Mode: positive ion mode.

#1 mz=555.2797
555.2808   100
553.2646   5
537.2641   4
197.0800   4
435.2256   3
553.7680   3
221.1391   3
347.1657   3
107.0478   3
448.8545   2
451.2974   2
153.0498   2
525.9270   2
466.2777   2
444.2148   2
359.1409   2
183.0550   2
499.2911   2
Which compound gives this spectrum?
Ion formula probably C23H48KO12+. This ion alone may not settle the call. It comes off at 3.0 min.

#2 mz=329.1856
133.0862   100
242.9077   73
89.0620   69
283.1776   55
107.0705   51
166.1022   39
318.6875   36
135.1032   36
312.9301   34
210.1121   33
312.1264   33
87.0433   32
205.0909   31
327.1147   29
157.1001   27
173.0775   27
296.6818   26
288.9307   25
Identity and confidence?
Ion formula probably C19H25N2O3+. This scan alone may not settle the call. Some main peaks are unassigned, so the spectrum may be mixed. It comes off at 3.0 min.

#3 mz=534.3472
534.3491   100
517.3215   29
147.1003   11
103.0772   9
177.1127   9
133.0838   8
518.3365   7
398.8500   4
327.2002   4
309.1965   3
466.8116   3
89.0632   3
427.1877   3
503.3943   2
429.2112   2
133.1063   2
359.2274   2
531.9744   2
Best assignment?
Likely COCCOCCOCCOCCOCCOCCOCCOCCOCCOCCOCCO (C23H48O12, [M+NH4]+). (p = 0.72). It comes off at 3.1 min.
Assigned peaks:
- 103.0772 = C5H11O2+ (piece *CCOCCOC)
- 147.1003 = C7H15O3+ (piece *CCOCCOCCOC)
- 177.1127 = C8H17O4+
- 327.2002 = C14H31O8+ (piece *OCCOCCOCCOCCOCCOCCOCCO)
- 517.3215 = C23H49O12+
- 534.3491 = C23H52NO12+ (precursor)
Ranked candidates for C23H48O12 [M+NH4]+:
- 72% COCCOCCOCCOCCOCCOCCOCCOCCOCCOCCOCCO
- 28% other

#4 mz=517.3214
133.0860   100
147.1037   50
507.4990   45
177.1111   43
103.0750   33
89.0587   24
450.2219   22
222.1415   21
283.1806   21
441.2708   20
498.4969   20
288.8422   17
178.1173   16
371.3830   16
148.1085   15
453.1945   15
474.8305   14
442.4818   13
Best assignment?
Ion formula probably C23H49O12+. Some main peaks are unassigned, so the spectrum may be mixed. It comes off at 3.1 min.

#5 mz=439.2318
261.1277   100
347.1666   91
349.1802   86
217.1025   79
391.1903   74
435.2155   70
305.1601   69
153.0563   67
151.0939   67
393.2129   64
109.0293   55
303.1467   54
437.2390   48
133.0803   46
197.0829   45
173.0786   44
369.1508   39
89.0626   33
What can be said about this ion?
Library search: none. No confident formula. It comes off at 3.1 min.

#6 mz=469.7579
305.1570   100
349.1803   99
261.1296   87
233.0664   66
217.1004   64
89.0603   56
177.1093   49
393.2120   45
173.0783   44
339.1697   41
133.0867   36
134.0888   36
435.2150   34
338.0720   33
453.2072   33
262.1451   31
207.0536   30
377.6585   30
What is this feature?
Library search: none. No confident formula. Low-mass fragments fit 89.0603 C4H9O2+. Often a marker: 89.0603 (polyethylene glycol unit); isomers are possible. It comes off at 3.1 min.

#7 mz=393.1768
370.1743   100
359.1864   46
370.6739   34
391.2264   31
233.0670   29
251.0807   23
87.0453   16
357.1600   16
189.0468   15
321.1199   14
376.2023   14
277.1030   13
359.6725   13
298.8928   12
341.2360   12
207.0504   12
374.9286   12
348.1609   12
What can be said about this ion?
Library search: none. No confident formula. Mass differences fit H2S to 359.1864. Low-mass fragments fit 87.0453 C4H7O2+. It comes off at 3.1 min.

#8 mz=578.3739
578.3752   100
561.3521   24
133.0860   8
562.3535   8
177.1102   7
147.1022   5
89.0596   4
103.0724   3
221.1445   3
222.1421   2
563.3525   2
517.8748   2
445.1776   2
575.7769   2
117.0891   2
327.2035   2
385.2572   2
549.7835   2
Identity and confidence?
Ion formula probably C25H56NO13+. (p = 0.80). It comes off at 3.1 min.
Assigned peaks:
- 89.0596 = C4H9O2+
- 133.0860 = C6H13O3+
- 147.1022 = C7H15O3+
- 177.1102 = C8H17O4+
- 327.2035 = C14H31O8+
- 561.3521 = C25H53O13+
- 578.3752 = C25H56NO13+ (precursor)
Ranked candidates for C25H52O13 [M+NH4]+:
- 38% COCCOCCOCCOCCOCCOCCOCCOCCOCCOCCOCCOCCO
- 8% OCCOCCOCCOCCOCCOCCCOCCOCCOCCOCCOCCOCCO (in silico)
- 4% CC(O)COCCOCCOCCOCCOCCOCCOCCOCCOCCOCCOCCO
- 50% other

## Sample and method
Species: Homo sapiens
MS platform: maXis
Study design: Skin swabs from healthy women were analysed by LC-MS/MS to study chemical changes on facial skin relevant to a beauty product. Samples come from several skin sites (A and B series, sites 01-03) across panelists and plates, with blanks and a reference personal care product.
Sample metadata: material: facial skin swab; method: C18 reverse phase, ESI positive, maXis; clinical group: healthy; extract: ethanol-water 1:1
Title: Shiseido skin samples
